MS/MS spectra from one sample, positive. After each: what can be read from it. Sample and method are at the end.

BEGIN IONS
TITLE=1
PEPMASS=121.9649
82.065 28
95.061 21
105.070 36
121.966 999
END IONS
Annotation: Likely inorganic or metal-containing ion. A better scan would help confirm this. tR 10.2 min.

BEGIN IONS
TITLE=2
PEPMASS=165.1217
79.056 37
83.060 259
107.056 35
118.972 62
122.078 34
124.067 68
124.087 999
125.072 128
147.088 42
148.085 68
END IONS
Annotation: Likely formula C9H13N3 ([M+H]+, ion C9H14N3+). The selected precursor is its M+1 isotope peak. tR 10.2 min.

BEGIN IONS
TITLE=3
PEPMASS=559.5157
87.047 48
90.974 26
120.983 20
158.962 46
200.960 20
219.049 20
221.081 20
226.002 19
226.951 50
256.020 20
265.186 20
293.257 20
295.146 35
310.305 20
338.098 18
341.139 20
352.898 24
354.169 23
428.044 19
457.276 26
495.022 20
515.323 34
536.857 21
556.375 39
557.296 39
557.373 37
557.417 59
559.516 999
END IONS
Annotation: Best ion formula, uncertain: C34H68N2NaO2+. This ion alone may not settle the call. tR 10.3 min.

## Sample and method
Organism or sample type: Homo sapiens
Acquired on: impact
Extract: ethanol-water (9:1)
Clinical group: healthy
Method: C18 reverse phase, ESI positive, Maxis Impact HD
Time: day 6
Material: feces
Study: Malawi Legume Study
